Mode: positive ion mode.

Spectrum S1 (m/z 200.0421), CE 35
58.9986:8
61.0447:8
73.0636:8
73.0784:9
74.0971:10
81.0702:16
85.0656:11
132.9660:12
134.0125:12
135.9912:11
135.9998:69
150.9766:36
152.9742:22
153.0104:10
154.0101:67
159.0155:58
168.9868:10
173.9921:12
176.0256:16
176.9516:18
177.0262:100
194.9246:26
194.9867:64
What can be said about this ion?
Formula: undetermined. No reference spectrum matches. Retention time: 15.9 min.

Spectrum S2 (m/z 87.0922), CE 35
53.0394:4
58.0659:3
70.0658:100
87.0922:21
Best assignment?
C4H11N2+; most likely C4H10N2 as [M+H]+. No structure assigned. Estimated probability 0.87. Retention time: 15.5 min.
Fragment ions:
  70.0658 = C4H8N+ (NH3 lost)
  87.0922 = C4H11N2+ (precursor)

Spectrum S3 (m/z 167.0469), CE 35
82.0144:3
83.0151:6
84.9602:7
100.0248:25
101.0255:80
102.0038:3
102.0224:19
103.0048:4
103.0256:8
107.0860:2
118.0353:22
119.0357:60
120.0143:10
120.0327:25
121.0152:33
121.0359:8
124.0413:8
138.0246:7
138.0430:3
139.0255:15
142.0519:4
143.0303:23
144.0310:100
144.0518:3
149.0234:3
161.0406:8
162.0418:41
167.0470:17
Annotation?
Formula: undetermined. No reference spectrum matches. Retention time: 15.6 min.

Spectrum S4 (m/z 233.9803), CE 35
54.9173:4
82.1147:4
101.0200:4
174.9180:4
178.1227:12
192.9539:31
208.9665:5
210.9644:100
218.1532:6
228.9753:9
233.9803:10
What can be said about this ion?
Reads as inorganic or metal-containing ion. Estimated probability 0.80. Retention time: 15.5 min.

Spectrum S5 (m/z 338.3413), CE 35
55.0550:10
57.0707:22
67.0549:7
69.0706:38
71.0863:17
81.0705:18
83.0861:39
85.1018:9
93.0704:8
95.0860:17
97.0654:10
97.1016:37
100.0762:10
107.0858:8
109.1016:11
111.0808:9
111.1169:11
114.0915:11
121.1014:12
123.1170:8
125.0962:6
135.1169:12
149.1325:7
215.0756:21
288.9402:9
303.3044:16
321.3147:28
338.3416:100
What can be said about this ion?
C22H44NO+; most likely C22H43NO as [M+H]+. No structure assigned. Class: Fatty Acyls. Estimated probability 0.93. Retention time: 15.6 min.
Fragment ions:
  55.0550 = C4H7+
  57.0707 = C4H9+
  67.0549 = C5H7+
  69.0706 = C5H9+
  71.0863 = C5H11+
  81.0705 = C6H9+
  83.0861 = C6H11+
  85.1018 = C6H13+
  93.0704 = C7H9+
  95.0860 = C7H11+
  97.0654 = C6H9O+
  97.1016 = C7H13+
  100.0762 = C5H10NO+
  107.0858 = C8H11+
  109.1016 = C8H13+
  111.0808 = C7H11O+
  111.1169 = C8H15+
  114.0915 = C6H12NO+
  121.1014 = C9H13+
  123.1170 = C9H15+
  125.0962 = C8H13O+
  135.1169 = C10H15+
  149.1325 = C11H17+
  338.3416 = C22H44NO+ (precursor)

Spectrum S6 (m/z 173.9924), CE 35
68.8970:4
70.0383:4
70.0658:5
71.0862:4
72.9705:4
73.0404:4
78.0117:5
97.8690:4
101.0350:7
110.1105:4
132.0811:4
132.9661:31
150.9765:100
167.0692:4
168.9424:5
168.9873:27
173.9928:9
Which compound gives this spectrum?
Reads as inorganic or metal-containing ion. Estimated probability 0.80. Retention time: 15.8 min.

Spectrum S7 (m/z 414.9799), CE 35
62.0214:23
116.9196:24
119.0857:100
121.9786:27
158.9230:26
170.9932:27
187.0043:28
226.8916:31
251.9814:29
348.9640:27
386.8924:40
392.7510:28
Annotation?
Reads as inorganic or metal-containing ion. Estimated probability 0.65. Retention time: 15.3 min.

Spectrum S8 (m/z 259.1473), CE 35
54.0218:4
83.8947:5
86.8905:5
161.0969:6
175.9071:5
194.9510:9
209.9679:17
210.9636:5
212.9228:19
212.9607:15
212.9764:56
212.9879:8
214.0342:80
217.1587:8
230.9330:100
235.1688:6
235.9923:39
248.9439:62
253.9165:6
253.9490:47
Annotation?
Reads as inorganic or metal-containing ion. Estimated probability 0.80. Retention time: 15.8 min.

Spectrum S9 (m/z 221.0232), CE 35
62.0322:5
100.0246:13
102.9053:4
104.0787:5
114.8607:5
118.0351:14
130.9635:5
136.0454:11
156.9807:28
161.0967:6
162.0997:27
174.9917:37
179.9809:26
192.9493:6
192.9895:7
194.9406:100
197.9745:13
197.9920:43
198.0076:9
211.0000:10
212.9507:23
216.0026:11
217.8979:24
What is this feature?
Reads as inorganic or metal-containing ion. A better scan would help confirm this. Estimated probability 0.78. The spectrum may be mixed. Retention time: 15.4 min.

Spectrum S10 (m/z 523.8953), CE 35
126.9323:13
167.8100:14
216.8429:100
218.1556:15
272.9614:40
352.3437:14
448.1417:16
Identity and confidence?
Reads as inorganic or metal-containing ion. Estimated probability 0.65. Retention time: 15.9 min.

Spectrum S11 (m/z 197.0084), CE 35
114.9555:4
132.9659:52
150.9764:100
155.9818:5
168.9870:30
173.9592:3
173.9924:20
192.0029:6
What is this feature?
Reads as inorganic or metal-containing ion. Estimated probability 0.80. Retention time: 15.9 min.

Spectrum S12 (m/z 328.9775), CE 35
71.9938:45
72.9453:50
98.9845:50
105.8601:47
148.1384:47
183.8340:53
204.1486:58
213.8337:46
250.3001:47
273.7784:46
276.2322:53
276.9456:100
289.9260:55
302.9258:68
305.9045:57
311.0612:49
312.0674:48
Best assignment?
Reads as inorganic or metal-containing ion. Estimated probability 0.65. Retention time: 15.5 min.

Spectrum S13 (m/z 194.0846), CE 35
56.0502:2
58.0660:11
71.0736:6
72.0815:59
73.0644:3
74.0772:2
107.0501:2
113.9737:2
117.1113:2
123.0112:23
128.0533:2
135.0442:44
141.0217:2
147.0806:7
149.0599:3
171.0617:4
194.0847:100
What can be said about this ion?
Ion formula probably C7H16NO3S+. Estimated probability 0.77. Retention time: 15.7 min.
Fragment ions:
  58.0660 = C3H8N+
  72.0815 = C4H10N+
  73.0644 = C4H9O+
  123.0112 = C3H7O3S+ (C4H9N lost)
  194.0847 = C7H16NO3S+ (precursor)

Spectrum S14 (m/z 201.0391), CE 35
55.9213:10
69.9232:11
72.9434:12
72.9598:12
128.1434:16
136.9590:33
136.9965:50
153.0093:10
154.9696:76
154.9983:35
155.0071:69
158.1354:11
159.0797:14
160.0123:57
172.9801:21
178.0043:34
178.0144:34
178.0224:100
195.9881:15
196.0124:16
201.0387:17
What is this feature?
Losses from the precursor: C2H6O to 154.9983. Formula: undetermined. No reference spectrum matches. Retention time: 15.8 min.

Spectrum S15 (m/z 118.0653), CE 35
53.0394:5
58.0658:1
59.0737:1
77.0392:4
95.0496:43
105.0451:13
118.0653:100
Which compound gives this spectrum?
Ion formula probably C8H8N+. Retention time: 15.3 min.

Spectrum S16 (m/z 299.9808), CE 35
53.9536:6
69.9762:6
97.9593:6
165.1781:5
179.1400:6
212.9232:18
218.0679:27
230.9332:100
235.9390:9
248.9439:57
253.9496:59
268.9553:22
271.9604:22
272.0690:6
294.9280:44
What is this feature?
Reads as inorganic or metal-containing ion. Estimated probability 0.80. Retention time: 15.3 min.

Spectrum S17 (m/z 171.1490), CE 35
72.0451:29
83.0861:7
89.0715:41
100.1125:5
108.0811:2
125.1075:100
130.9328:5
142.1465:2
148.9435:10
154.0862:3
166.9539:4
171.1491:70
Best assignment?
Ion formula probably C9H19N2O+. The call may need more than this one scan. Estimated probability 0.80. The spectrum may be mixed. Retention time: 15.4 min.
Fragment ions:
  72.0451 = C3H6NO+ (C6H13N lost)
  83.0861 = C6H11+ (C3H8N2O lost)
  89.0715 = C3H9N2O+ (C6H10 lost)
  100.1125 = C6H14N+ (C3H5NO lost)
  125.1075 = C7H13N2+ (C2H6O lost)
  171.1491 = C9H19N2O+ (precursor)
Ranked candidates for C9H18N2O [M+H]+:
  11% 3-Cyclohexyl-1,1-dimethylurea, CN(C)C(=O)NC1CCCCC1
  89% none of these

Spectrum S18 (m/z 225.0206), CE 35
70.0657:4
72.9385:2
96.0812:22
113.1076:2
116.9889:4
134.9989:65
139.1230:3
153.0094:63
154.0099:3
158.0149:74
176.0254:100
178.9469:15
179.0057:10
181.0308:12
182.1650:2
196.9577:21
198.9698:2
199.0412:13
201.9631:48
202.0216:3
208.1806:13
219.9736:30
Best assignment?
Losses from the precursor: CO2 to 181.0308. Formula: undetermined. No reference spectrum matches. Retention time: 15.4 min.

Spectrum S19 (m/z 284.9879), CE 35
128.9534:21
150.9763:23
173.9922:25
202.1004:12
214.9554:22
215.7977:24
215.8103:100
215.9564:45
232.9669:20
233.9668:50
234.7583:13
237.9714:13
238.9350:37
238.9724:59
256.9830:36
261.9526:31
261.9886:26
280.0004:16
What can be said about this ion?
Reads as inorganic or metal-containing ion. Estimated probability 0.80. Retention time: 15.5 min.

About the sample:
MS platform: Q Exactive
This injection: treatment: 13C7,15N-labelled homarine; time: 0 hours; latitude and longitude as deposited: 48.15 N, 123.01 W; material: marine particulate matter on filter; setting: Puget Sound seawater, 8 m depth, summer; dose: 90 nM; method: HILIC positive mode DDA
Data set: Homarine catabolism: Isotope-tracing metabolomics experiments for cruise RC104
